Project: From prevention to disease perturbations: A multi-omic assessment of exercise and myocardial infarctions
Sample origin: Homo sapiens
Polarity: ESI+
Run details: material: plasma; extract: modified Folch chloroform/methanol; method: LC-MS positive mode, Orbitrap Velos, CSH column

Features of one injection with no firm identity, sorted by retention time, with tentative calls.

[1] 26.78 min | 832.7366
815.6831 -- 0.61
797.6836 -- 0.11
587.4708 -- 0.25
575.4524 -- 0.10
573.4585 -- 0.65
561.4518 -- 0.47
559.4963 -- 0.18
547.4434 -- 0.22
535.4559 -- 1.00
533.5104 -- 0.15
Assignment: Tentative composition C52H98NO6+. A better scan would help confirm this.

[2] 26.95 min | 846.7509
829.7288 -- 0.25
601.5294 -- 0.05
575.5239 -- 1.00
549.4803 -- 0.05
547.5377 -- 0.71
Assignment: Neutral losses: NH3 to 829.7288. Tentative composition C53H100NO6+. (p = 0.70)

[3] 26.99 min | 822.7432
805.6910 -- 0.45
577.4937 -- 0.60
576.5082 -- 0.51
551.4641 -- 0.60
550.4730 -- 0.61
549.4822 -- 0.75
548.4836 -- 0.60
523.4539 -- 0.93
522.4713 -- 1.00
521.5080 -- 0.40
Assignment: Tentative composition C51H98NO6+. The selected precursor is its M+2 isotope peak.

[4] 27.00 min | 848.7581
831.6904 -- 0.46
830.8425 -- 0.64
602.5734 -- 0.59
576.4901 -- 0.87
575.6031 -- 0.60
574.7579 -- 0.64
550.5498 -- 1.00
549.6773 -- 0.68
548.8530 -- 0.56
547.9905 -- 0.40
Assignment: Tentative composition C53H100NO6+. The selected precursor is its M+2 isotope peak.

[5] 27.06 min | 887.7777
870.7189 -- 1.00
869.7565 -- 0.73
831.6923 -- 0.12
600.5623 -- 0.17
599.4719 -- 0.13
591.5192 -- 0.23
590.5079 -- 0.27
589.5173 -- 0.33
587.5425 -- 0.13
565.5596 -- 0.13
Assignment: Tentative composition C55H103N2O6+. Another ion of the same compound would help confirm this.

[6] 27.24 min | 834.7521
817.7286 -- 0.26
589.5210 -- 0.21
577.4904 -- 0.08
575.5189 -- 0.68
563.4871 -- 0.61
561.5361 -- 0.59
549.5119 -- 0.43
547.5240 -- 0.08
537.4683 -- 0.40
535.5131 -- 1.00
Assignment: Neutral losses: NH3 to 817.7286. Tentative composition C52H100NO6+.

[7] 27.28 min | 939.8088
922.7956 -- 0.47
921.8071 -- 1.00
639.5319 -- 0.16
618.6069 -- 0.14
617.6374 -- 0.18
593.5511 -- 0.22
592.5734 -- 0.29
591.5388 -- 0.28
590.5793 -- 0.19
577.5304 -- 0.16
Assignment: Tentative composition C59H107N2O6+. Another ion of the same compound would help confirm this.

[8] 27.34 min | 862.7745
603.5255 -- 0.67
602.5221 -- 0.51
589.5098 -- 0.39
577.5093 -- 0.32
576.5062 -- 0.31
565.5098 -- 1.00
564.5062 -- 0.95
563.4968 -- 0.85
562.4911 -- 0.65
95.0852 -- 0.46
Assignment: Tentative composition C54H102NO6+. The selected precursor is its M+2 isotope peak.

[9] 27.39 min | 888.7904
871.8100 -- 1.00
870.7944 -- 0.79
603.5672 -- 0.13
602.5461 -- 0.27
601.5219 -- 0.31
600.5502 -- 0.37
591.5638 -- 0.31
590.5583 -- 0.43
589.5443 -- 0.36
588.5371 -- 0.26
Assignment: Composition C56H104NO6+; not identified further. The selected precursor is its M+2 isotope peak.

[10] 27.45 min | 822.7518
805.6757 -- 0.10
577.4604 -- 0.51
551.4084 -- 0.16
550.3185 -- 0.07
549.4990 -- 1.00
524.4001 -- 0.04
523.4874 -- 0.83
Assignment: Tentative composition C51H100NO6+. Some main peaks are unassigned, so the spectrum may be mixed.

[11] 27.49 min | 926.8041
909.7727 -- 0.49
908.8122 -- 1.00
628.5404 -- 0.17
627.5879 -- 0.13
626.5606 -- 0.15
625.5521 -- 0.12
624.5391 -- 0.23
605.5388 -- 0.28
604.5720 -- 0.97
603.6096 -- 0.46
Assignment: Composition C59H106NO6+; not identified further. The selected precursor is its M+2 isotope peak.

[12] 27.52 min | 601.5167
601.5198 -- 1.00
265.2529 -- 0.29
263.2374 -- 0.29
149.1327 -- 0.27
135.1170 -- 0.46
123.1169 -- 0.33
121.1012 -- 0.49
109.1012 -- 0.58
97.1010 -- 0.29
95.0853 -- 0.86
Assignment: Tentative composition C39H69O4+. (p = 0.85)

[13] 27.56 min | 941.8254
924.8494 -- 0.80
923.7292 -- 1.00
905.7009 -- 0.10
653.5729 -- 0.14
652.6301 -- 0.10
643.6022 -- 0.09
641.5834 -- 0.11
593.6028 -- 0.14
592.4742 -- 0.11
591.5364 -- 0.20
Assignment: Tentative composition C59H109N2O6+. Another ion of the same compound would help confirm this.

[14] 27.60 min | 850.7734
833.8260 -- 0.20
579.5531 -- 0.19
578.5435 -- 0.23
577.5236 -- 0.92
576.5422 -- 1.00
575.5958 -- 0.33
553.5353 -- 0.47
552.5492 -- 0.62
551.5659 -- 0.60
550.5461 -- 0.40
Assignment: Tentative composition C53H102NO6+. The selected precursor is its M+2 isotope peak.

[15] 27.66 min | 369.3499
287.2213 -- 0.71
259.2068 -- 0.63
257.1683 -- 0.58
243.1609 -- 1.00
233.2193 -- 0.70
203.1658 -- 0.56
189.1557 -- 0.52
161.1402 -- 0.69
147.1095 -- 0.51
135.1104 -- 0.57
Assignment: Composition C27H45+; not identified further. A better scan would help confirm this. Some main peaks are unassigned, so the spectrum may be mixed.
